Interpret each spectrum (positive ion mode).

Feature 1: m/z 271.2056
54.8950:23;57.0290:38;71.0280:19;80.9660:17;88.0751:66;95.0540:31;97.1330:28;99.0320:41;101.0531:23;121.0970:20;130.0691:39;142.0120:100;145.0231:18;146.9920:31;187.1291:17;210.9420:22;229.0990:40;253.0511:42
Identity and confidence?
No confident match or formula. RT 56.4 min.

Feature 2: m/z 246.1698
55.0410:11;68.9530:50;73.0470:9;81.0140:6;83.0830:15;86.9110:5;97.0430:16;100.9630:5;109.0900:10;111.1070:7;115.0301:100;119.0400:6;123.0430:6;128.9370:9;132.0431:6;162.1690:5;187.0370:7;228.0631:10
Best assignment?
Best ion formula, uncertain: C12H24NO4+. Some main peaks are unassigned, so the spectrum may be mixed. RT 56.4 min.

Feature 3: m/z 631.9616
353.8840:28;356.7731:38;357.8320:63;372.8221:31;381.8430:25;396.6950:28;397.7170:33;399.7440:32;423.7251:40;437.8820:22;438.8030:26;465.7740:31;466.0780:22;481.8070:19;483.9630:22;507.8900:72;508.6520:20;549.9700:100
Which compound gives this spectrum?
Likely inorganic or metal-containing ion. RT 56.4 min.

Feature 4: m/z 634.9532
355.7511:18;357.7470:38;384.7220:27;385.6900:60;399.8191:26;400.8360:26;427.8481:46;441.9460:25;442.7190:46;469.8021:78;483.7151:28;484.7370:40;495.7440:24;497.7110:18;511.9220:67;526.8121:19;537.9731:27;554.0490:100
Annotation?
Likely inorganic or metal-containing ion. RT 56.4 min.

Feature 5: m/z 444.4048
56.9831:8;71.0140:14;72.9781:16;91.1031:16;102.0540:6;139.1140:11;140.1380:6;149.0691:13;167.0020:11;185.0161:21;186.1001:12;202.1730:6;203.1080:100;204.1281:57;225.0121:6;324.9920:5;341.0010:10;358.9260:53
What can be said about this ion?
Best ion formula, uncertain: C26H54NO4+. Some main peaks are unassigned, so the spectrum may be mixed. RT 56.4 min.

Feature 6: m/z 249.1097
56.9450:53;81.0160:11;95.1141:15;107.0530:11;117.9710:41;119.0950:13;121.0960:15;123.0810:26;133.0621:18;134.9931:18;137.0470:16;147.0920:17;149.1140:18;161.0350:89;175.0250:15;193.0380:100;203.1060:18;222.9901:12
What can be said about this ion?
Composition C12H18NaO4+; not identified further. Another ion of the same compound would help confirm this. RT 56.4 min.

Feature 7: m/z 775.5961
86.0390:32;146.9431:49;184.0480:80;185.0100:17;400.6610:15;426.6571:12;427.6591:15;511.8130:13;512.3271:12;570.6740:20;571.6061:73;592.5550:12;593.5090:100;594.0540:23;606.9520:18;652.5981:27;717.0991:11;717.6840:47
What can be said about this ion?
Best ion formula, uncertain: C42H84N2O8P+. RT 56.4 min.

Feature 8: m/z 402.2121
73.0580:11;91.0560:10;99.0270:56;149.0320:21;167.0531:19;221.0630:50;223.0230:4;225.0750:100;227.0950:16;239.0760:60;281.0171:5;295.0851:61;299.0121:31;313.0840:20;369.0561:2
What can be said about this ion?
Likely siloxane background ion. A better scan would help confirm this. RT 56.4 min.

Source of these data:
Source: Homo sapiens
Acquired on: Orbitrap Eclipse
Study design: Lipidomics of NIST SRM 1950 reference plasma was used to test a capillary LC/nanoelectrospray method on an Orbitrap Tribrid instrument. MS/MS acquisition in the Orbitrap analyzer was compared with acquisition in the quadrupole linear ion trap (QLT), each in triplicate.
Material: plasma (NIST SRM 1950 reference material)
Method: MS/MS in quadrupole linear ion trap
Project: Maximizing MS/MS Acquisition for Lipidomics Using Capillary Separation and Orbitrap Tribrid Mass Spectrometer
Keywords: lipidomics, nanoLC, tribrid instrument
Repository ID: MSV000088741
